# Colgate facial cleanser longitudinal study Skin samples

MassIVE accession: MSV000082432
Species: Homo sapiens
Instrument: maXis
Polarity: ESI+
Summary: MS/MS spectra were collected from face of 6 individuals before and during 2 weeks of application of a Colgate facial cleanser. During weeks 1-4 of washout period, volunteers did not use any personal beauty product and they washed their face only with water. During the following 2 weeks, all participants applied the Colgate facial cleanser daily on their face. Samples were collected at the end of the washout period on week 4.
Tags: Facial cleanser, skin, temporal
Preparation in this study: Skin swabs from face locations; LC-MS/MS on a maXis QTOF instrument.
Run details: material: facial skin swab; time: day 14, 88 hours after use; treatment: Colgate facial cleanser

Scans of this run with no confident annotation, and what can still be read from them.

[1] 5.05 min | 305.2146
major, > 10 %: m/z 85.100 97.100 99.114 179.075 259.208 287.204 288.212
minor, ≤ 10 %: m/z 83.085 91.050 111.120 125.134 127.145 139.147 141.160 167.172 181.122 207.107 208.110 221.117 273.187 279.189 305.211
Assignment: Losses from the precursor: H2O to 287.204, CH2O2 to 259.208. Tentative composition C16H33O3S+. A better scan would help confirm this.

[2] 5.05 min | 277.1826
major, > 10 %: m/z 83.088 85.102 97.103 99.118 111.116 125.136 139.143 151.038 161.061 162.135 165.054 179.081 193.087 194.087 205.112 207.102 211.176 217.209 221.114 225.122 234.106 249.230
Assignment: Low-mass fragments fit 111.116 C8H15+, 85.102 C6H13+.

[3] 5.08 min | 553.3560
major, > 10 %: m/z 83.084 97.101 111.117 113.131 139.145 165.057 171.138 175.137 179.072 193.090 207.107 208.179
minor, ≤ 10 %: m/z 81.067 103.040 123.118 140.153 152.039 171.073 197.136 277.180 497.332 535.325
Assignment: Tentative composition C31H53O6S+.

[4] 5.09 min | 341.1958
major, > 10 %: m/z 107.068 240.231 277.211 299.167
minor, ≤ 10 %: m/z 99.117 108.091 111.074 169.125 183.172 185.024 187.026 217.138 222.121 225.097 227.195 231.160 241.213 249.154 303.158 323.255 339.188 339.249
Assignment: Tentative composition C15H33O6S+. A better scan would help confirm this. Much of the strong signal is not assigned to this ion.

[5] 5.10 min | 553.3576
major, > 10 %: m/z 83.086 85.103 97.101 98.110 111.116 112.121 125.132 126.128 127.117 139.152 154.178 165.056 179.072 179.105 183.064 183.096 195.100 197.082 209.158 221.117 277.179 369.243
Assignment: Low-mass fragments fit 125.132 C9H17+, 111.116 C8H15+, 97.101 C7H13+. Ranked ion formulas (unconfirmed): C28H49N4O7+, score 0.12.

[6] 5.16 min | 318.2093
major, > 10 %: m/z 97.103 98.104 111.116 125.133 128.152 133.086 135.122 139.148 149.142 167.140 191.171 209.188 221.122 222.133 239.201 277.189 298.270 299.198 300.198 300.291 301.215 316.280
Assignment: Losses from the precursor: H2O to 300.198. Tentative composition C16H32NO3S+.

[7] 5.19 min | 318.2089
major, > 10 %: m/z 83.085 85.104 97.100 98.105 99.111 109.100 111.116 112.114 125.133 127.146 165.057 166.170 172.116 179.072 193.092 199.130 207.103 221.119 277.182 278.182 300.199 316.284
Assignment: Losses from the precursor: H2O to 300.199. C16H32NO3S+; most likely C16H31NO3S as [M+H]+. No structure assigned.

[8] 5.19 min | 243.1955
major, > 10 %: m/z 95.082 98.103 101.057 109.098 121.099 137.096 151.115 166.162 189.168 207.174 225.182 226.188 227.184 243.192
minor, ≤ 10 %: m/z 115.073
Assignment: Losses from the precursor: 2 H2O to 207.174.
